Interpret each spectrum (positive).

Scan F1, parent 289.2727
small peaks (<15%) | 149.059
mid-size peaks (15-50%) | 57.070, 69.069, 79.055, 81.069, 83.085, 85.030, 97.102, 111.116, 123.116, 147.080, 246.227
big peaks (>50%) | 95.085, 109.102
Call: Small ions: 83.085 C6H11+, 79.055 C6H7+, 69.069 C5H9+, 57.070 C4H9+. RT 570 s.

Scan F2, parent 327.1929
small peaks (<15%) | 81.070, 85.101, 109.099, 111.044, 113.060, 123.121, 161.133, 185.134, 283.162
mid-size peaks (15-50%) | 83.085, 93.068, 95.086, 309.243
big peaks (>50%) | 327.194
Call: Composition C19H28NaO3+; not identified further. This ion alone may not settle the call. RT 570 s.

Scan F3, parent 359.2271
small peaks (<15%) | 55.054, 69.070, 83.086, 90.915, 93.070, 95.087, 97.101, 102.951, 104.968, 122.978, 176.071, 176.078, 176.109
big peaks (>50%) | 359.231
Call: Ion formula probably C16H31N4O5+. This spectrum alone may not be enough to confirm it. RT 578 s.

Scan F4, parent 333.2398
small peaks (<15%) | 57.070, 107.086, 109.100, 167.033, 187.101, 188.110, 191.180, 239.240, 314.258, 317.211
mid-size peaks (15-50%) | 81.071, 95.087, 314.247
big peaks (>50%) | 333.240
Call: Small ions: 107.086 C8H11+, 57.070 C4H9+. RT 581 s.

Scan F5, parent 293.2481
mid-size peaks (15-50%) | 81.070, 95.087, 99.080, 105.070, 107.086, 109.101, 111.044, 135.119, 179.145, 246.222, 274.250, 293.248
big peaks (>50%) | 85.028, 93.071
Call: Small ions: 109.101 C8H13+, 107.086 C8H11+, 105.070 C8H9+, 93.071 C7H9+, 85.028 C4H5O2+, 81.070 C6H9+. RT 582 s.

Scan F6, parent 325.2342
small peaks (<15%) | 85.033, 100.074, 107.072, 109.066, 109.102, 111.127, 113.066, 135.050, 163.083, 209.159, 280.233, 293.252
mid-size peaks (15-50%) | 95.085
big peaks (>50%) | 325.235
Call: Small ions: 95.085 C7H11+. RT 583 s.

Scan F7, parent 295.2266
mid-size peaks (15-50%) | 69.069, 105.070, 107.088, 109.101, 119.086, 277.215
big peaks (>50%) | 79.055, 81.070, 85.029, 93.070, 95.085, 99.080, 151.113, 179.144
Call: Ion formula probably C18H31O3+. RT 584 s.
Assigned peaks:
- 277.215 C18H29O2+ (H2O lost)
- 119.086 C9H11+
- 109.101 C8H13+
- 105.070 C8H9+
- 99.080 C6H11O+
- 95.085 C7H11+
- 93.070 C7H9+
- 85.029 C4H5O2+
- 81.070 C6H9+
- 79.055 C6H7+
- 69.069 C5H9+

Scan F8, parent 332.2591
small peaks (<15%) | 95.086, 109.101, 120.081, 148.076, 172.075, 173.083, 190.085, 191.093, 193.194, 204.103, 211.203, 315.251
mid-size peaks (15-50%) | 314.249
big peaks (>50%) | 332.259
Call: Ion formula probably C21H34NO2+. RT 588 s.
Assigned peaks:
- 332.259 C21H34NO2+ precursor
- 314.249 C21H32NO+ (H2O lost)
- 191.093 C11H13NO2+•
- 173.083 C11H11NO+•
- 172.075 C11H10NO+
- 148.076 C9H10NO+
- 120.081 C8H10N+
- 109.101 C8H13+
- 95.086 C7H11+

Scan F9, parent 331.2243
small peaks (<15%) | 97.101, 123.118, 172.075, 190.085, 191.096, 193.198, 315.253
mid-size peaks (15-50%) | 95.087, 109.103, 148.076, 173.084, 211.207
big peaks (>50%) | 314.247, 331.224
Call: Small ions: 97.101 C7H13+. RT 590 s.

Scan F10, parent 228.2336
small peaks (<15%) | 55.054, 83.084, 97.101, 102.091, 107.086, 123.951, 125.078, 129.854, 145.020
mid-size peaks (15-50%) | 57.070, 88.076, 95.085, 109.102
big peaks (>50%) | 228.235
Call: Small ions: 97.101 C7H13+, 88.076 C4H10NO+, 57.070 C4H9+, 55.054 C4H7+. RT 596 s.

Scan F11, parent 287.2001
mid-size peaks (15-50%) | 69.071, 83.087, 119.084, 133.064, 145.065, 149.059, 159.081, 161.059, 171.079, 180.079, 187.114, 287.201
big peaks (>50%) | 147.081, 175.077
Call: Ion formula probably C19H27O2+. RT 598 s.

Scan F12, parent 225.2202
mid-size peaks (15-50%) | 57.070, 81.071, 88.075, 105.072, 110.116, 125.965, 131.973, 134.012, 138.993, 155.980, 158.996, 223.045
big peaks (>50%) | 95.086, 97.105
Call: Ion formula probably C15H29O+. Some main peaks are unassigned, so the spectrum may be mixed. RT 598 s.

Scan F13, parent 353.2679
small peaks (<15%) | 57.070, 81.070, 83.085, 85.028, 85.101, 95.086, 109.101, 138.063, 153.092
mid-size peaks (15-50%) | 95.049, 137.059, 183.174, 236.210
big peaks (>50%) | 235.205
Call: Formula candidates: C21H37O4+ (score 0.84, explains 79%). The first would be C21H36O4 as [M+H]+. Under C21H37O4+: main product ions: 235.205 C16H27O+, 183.174 C12H23O+, 153.092 C9H13O2+, 137.059 C8H9O2+, 109.101 C8H13+, 95.086 C7H11+, 95.049 C6H7O+, 85.101 C6H13+, 85.028 C4H5O2+, 81.070 C6H9+, 57.070 C4H9+. RT 600 s.

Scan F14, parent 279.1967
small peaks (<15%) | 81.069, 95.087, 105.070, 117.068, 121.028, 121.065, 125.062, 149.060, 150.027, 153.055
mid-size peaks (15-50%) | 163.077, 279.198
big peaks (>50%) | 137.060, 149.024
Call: Small ions: 105.070 C8H9+, 81.069 C6H9+. RT 600 s.

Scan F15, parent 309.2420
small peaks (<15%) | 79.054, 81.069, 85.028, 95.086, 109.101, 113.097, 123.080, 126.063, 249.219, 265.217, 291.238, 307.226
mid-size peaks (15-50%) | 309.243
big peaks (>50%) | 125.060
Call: Ion C19H33O3+, likely [M+H]+ of C19H32O3; structure open. RT 601 s.
Possible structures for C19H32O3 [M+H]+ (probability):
- CCCCCCCCCCCC(O)Cc1cc(=O)cc(C)o1 (in silico): 9%
- 1-[5-(1-hydroxytridecyl)furan-2-yl]ethanone, CCCCCCCCCCCCC(O)c1ccc(C(C)=O)o1: 4%
- not listed: 87%
Assigned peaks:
- 309.243 C19H33O3+ precursor
- 265.217 C17H29O2+ (C2H4O lost)
- 125.060 C7H9O2+
- 95.086 C7H11+
- 85.028 C4H5O2+

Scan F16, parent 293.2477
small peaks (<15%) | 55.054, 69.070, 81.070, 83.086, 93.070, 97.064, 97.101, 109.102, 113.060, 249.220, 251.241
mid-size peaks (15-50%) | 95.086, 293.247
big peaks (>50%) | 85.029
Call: Ion C19H33O2+, likely [M+H]+ of C19H32O2; structure open. RT 608 s.
Assigned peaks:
- 293.247 C19H33O2+ precursor
- 249.220 C17H29O+ (C2H4O lost)
- 113.060 C6H9O2+
- 109.102 C8H13+
- 97.101 C7H13+
- 97.064 C6H9O+
- 95.086 C7H11+
- 93.070 C7H9+
- 85.029 C4H5O2+
- 83.086 C6H11+
- 81.070 C6H9+
- 69.070 C5H9+
- 55.054 C4H7+

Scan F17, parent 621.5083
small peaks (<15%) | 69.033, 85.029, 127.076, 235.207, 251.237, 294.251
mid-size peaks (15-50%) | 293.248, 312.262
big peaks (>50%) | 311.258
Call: Ion C38H69O6+, likely [2M+H]+ of C19H34O3; structure open. This ion alone may not settle the call. RT 609 s.
Assigned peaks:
- 311.258 C19H35O3+
- 293.248 C19H33O2+
- 235.207 C16H27O+
- 85.029 C4H5O2+

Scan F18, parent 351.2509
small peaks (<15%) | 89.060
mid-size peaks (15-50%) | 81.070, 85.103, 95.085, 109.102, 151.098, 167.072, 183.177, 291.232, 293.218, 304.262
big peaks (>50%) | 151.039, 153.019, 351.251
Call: Neutral losses: C2H4O2 to 291.232. Small ions: 109.102 C8H13+, 95.085 C7H11+, 89.060 C4H9O2+, 81.070 C6H9+. RT 613 s.

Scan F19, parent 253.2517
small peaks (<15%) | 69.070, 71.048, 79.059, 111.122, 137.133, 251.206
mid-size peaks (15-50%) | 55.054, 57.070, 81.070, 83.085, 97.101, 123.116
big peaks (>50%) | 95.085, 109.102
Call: Ion C17H33O+, likely [M+H]+ of C17H32O; structure open. RT 613 s.
Assigned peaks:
- 137.133 C10H17+
- 123.116 C9H15+
- 109.102 C8H13+
- 97.101 C7H13+
- 95.085 C7H11+
- 83.085 C6H11+
- 81.070 C6H9+
- 69.070 C5H9+
- 57.070 C4H9+
- 55.054 C4H7+

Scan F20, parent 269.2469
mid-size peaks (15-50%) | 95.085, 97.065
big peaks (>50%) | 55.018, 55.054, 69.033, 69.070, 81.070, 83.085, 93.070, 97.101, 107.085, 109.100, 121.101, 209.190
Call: Ion C17H33O2+, likely [M+H]+ of C17H32O2; structure open. RT 621 s.
Assigned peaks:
- 209.190 C14H25O+ (C3H8O lost)
- 121.101 C9H13+
- 109.100 C8H13+
- 107.085 C8H11+
- 97.101 C7H13+
- 97.065 C6H9O+
- 95.085 C7H11+
- 93.070 C7H9+
- 83.085 C6H11+
- 81.070 C6H9+
- 69.070 C5H9+
- 69.033 C4H5O+
- 55.054 C4H7+
- 55.018 C3H3O+

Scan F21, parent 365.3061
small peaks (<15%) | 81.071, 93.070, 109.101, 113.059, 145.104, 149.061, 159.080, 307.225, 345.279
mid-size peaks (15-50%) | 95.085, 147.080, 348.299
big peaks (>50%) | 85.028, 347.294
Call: Small ions: 109.101 C8H13+, 95.085 C7H11+, 93.070 C7H9+, 85.028 C4H5O2+. RT 629 s.

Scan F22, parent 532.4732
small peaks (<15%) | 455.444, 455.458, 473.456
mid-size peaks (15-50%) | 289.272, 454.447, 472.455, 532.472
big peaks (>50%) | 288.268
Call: Formula candidates: C34H62NO3+ (score 0.46, explains 51%). RT 630 s.

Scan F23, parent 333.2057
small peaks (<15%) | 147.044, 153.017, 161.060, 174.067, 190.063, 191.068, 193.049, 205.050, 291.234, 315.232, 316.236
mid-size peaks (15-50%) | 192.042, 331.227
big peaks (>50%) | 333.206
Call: Ion C20H29O4+, likely [M+H]+ of C20H28O4; structure open. RT 640 s.
Assigned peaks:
- 333.206 C20H29O4+ precursor
- 205.050 C11H9O4+
- 193.049 C10H9O4+
- 192.042 C10H8O4+•
- 190.063 C11H10O3+•
- 174.067 C11H10O2+•
- 161.060 C10H9O2+
- 153.017 C7H5O4+
- 147.044 C9H7O2+

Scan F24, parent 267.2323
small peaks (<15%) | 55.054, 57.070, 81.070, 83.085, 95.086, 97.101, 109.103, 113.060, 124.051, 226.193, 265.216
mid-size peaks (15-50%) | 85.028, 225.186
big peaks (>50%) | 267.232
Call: Ion formula probably C17H31O2+. RT 641 s.
Possible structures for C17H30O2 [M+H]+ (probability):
- Hydroprene, CCOC(=O)C=C(C)C=CCC(C)CCCC(C)C: 46%
- not listed: 54%
Assigned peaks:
- 267.232 C17H31O2+ precursor
- 225.186 C14H25O2+ (C3H6 lost)
- 113.060 C6H9O2+
- 97.101 C7H13+
- 95.086 C7H11+
- 85.028 C4H5O2+
- 83.085 C6H11+
- 81.070 C6H9+
- 57.070 C4H9+
- 55.054 C4H7+

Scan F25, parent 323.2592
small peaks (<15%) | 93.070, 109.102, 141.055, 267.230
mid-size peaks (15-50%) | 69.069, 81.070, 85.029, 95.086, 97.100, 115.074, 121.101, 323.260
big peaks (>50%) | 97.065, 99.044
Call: Ion formula probably C20H35O3+. RT 642 s.
Assigned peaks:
- 323.260 C20H35O3+ precursor
- 141.055 C7H9O3+
- 121.101 C9H13+
- 115.074 C6H11O2+
- 99.044 C5H7O2+
- 97.100 C7H13+
- 97.065 C6H9O+
- 95.086 C7H11+
- 93.070 C7H9+
- 85.029 C4H5O2+
- 81.070 C6H9+
- 69.069 C5H9+

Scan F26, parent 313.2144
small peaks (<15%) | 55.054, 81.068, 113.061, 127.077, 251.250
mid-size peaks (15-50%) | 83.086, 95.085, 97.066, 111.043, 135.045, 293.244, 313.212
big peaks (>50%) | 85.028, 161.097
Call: Ion formula probably C19H30NaO2+. This ion alone may not settle the call. RT 643 s.
Assigned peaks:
- 313.212 C19H30NaO2+ precursor
- 161.097 C11H13O+
- 111.043 C6H7O2+
- 95.085 C7H11+
- 85.028 C4H5O2+
- 83.086 C6H11+
- 55.054 C4H7+

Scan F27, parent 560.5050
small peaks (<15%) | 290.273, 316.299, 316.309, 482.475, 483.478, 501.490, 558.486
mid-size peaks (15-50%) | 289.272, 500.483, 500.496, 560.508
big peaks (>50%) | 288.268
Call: Neutral losses: C2H4O2 to 500.483. Formula candidates: C36H66NO3+ (score 0.24, explains 62%). RT 651 s.

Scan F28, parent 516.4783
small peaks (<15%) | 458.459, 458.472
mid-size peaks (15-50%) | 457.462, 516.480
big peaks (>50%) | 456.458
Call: Neutral losses: C2H4O2 to 456.458. Formula candidates: C34H62NO2+ (score 0.62, explains 66%). The first would be C34H61NO2 as [M+H]+. RT 654 s.

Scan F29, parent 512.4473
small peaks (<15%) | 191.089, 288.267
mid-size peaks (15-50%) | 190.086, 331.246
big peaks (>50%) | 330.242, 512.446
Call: Formula candidates: C34H58NO2+ (score 0.49, explains 67%). RT 668 s.

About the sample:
Sample origin: Dictyotales
MS platform: UHPLC-ESI-MS qTof
Preparation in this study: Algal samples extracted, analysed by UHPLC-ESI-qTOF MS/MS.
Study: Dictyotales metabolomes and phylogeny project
